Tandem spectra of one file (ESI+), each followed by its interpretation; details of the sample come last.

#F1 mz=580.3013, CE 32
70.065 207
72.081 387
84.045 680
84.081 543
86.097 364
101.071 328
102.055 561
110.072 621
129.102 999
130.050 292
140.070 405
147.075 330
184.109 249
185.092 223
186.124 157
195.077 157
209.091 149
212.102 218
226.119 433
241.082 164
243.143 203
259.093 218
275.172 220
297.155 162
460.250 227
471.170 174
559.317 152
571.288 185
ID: Low-mass fragments fit 140.070 C7H10NO2+, 130.050 C5H8NO3+, 129.102 C6H13N2O+, 110.072 C5H8N3+, 102.055 C4H8NO2+, 101.071 C4H9N2O+, 86.097 C5H12N+, 84.081 C5H10N+, 84.045 C4H6NO+, 72.081 C4H10N+, 70.065 C4H8N+. Commonly read as 110.072 (histidine immonium), 86.097 (leucine or isoleucine immonium), 84.081 (lysine or pipecolate immonium), though other structures fit. No formula scored well. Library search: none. The spectrum may be mixed. tR 306 s.

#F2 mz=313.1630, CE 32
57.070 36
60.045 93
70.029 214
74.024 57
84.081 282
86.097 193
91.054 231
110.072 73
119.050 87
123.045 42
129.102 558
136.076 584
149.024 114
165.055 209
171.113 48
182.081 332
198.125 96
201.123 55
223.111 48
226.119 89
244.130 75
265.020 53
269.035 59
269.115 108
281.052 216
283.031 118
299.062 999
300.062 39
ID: Low-mass fragments fit 136.076 C8H10NO+, 129.102 C6H13N2O+, 110.072 C5H8N3+, 91.054 C7H7+, 86.097 C5H12N+, 84.081 C5H10N+, 74.024 C2H4NO2+, 70.029 C3H4NO+, 60.045 C2H6NO+. Commonly read as 136.076 (tyrosine immonium), 91.054 (benzyl or tropylium), 86.097 (leucine or isoleucine immonium), though other structures fit. No formula scored well. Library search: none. The spectrum may be mixed. tR 308 s.

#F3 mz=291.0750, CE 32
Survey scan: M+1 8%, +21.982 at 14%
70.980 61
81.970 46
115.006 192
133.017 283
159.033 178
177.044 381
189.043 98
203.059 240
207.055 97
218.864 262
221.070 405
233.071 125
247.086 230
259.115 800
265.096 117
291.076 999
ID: Precursor loses CO2 to 247.086, C5H8O4 to 159.033. No formula scored well. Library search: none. tR 309 s.

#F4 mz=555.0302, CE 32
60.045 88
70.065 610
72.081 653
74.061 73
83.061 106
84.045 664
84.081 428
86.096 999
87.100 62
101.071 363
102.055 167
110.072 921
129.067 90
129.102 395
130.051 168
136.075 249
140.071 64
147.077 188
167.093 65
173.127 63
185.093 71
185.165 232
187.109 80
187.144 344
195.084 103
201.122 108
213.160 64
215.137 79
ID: Low-mass fragments fit 167.093 C7H11N4O+, 147.077 C5H11N2O3+, 140.071 C7H10NO2+, 129.102 C6H13N2O+, 110.072 C5H8N3+, 102.055 C4H8NO2+, 101.071 C4H9N2O+, 86.096 C5H12N+, 84.081 C5H10N+, 84.045 C4H6NO+, 83.061 C4H7N2+, 74.061 C3H8NO+, 72.081 C4H10N+, 70.065 C4H8N+, 60.045 C2H6NO+. Commonly read as 110.072 (histidine immonium), 86.096 (leucine or isoleucine immonium), 84.081 (lysine or pipecolate immonium), though other structures fit. No formula scored well. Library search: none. tR 306 s.

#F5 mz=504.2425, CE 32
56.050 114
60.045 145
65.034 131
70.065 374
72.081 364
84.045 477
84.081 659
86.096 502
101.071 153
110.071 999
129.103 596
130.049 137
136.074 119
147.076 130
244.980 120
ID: Low-mass fragments fit 147.076 C5H11N2O3+, 110.071 C5H8N3+, 101.071 C4H9N2O+, 86.096 C5H12N+, 84.081 C5H10N+, 84.045 C4H6NO+, 72.081 C4H10N+, 70.065 C4H8N+, 60.045 C2H6NO+. Commonly read as 110.071 (histidine immonium), 86.096 (leucine or isoleucine immonium), 84.081 (lysine or pipecolate immonium), though other structures fit. No formula scored well. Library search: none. The spectrum may be mixed. tR 302 s.

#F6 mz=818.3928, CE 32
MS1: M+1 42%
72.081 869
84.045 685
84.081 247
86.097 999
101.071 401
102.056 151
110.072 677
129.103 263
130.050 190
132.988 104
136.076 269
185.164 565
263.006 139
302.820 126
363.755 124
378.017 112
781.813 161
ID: Low-mass fragments fit 136.076 C8H10NO+, 130.050 C5H8NO3+, 129.103 C6H13N2O+, 101.071 C4H9N2O+, 86.097 C5H12N+, 84.081 C5H10N+, 84.045 C4H6NO+, 72.081 C4H10N+. Commonly read as 136.076 (tyrosine immonium), 86.097 (leucine or isoleucine immonium), 84.081 (lysine or pipecolate immonium), though other structures fit. No formula scored well. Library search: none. tR 307 s.

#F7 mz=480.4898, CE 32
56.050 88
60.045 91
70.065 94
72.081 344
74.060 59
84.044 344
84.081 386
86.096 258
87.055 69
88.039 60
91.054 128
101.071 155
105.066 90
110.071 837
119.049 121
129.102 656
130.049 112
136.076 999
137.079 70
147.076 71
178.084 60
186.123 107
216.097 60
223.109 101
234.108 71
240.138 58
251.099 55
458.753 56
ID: Low-mass fragments fit 147.076 C5H11N2O3+, 136.076 C8H10NO+, 130.049 C5H8NO3+, 129.102 C6H13N2O+, 110.071 C5H8N3+, 105.066 C3H9N2O2+, 101.071 C4H9N2O+, 91.054 C7H7+, 88.039 C3H6NO2+, 87.055 C3H7N2O+, 86.096 C5H12N+, 84.081 C5H10N+, 84.044 C4H6NO+, 74.060 C3H8NO+, 72.081 C4H10N+, 70.065 C4H8N+, 60.045 C2H6NO+, 56.050 C3H6N+. Commonly read as 136.076 (tyrosine immonium), 110.071 (histidine immonium), 86.096 (leucine or isoleucine immonium), though other structures fit. Candidate ion formulas, none certain: C30H62N3O+ (77% of fragment height). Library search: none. The spectrum may be mixed. tR 307 s.

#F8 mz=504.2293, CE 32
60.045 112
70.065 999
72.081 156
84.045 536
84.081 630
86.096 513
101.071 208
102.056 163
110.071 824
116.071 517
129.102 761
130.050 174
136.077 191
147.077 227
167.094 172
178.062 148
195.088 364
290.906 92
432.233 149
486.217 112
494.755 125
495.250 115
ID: Ion C20H34N5O10+, likely [M+H]+ of C20H33N5O10; structure open. This scan alone may not settle the call. Confidence 0.92. The spectrum may be mixed. tR 310 s.
Peak assignments: 432.233 C19H34N3O8+ (CN2O2 lost); 195.088 C8H11N4O2+; 178.062 C10H10O3+•; 167.094 C7H11N4O+; 147.077 C5H11N2O3+; 130.050 C5H8NO3+; 129.102 C6H13N2O+; 116.071 C5H10NO2+; 110.071 C5H8N3+; 102.056 C4H8NO2+; 101.071 C4H9N2O+; 86.096 C5H12N+; 84.081 C5H10N+; 84.045 C4H6NO+; 72.081 C4H10N+; 70.065 C4H8N+; 60.045 C2H6NO+

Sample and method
Instrument: Thermo Q Exactive HF-X Orbitrap
Run type: pooled QC
Sample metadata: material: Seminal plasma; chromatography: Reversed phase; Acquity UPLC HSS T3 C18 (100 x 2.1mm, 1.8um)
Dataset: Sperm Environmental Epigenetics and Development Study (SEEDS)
